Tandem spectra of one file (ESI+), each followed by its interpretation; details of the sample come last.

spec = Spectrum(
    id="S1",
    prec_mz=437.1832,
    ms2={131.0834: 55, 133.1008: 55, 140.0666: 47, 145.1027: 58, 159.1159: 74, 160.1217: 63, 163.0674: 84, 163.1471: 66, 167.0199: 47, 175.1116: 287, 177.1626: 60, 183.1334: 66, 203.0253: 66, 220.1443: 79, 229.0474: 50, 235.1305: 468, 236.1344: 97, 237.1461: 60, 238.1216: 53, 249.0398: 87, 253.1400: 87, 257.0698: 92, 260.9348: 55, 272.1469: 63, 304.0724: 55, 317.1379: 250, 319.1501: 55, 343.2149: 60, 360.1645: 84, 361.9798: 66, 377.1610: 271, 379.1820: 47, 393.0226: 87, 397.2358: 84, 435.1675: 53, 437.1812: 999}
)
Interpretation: Neutral losses: C2H4O2 to 377.1610. Small ions: 163.1471 C12H19+, 159.1159 C12H15+, 133.1008 C10H13+. No formula scored well. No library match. Retention time: 256 s.

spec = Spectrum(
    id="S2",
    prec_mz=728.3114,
    ms2={89.0589: (139, "C4H9O2+"), 91.0534: (67, "C7H7+"), 149.0253: 67, 193.0474: 214, 199.1284: 64, 199.1787: 64, 202.1248: 69, 215.0266: 64, 218.1164: (69, "C13H16NO2+"), 237.0713: 64, 283.1784: 72, 288.0586: 117, 339.0958: 64, 347.2217: (69, "C21H31O4+"), 347.2538: 67, 359.0774: 233, 377.0826: 64, 385.0370: 103, 385.0895: (999, "C20H17O8+"), 386.0898: (144, "C12H20NO13+"), 427.1586: (67, "C20H27O10+"), 429.1083: (108, "C14H23NO14+•"), 430.1094: 94, 474.1680: 75, 521.0302: 83, 547.1817: 75, 569.2441: (92, "C24H41O15+ loss of C10H9NO"), 591.0468: 125, 595.1835: 86, 711.2864: (266, "C34H47O16+ loss of NH3"), 712.2607: 97, 712.3012: 139, 717.8905: 80, 725.3937: 69, 726.2870: 67, 728.3097: (180, "C34H50NO16+ precursor")}
)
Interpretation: Ion formula probably C34H50NO16+. This ion alone may not settle the call. Estimated probability 0.65. Retention time: 264 s.

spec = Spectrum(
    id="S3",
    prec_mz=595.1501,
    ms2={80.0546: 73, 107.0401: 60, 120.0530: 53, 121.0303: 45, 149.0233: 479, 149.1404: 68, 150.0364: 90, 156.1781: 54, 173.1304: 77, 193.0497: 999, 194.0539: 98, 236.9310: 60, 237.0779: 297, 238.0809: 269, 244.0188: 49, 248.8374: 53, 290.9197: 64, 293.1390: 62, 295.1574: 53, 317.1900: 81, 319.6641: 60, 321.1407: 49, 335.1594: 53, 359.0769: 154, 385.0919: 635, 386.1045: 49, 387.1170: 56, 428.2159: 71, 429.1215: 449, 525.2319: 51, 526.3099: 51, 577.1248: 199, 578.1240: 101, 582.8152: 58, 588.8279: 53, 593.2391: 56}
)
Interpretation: Neutral losses: NH3 to 578.1240. Small ions: 149.1404 C5H17N4O+. No formula scored well. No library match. Retention time: 302 s.

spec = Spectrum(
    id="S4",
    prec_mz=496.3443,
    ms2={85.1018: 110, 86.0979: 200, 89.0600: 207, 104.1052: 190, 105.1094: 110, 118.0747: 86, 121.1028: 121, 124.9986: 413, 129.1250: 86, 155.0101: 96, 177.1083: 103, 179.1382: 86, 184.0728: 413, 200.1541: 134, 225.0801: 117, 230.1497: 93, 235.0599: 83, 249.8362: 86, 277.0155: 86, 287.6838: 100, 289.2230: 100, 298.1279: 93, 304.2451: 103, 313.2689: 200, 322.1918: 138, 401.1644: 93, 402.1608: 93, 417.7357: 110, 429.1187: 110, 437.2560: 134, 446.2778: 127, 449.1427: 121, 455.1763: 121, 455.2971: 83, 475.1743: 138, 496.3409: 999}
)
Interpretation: Small ions: 89.0600 C4H9O2+, 85.1018 C6H13+. Often a marker: 89.0600 (polyethylene glycol unit); isomers are possible. No formula scored well. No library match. Retention time: 350 s.

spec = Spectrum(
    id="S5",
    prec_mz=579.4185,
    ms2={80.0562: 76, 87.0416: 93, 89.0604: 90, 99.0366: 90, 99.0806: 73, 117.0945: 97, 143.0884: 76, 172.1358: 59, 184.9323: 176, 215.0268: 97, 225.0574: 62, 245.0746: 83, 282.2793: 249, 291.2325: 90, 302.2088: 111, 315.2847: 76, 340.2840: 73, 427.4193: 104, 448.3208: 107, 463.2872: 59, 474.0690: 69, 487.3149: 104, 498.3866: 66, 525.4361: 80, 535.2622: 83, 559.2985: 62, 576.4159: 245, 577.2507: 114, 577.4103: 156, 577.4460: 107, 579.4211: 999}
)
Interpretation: Small ions: 99.0806 C6H11O+, 89.0604 C4H9O2+. Often a marker: 89.0604 (polyethylene glycol unit); isomers are possible. No formula scored well. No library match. Retention time: 537 s.

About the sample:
Sample origin: Homo sapiens
Instrument: maXis
Study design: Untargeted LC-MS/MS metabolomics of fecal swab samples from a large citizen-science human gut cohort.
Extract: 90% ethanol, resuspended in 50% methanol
Clinical group: healthy
Material: feces
Project: AmericanGut3K dataset
Accession: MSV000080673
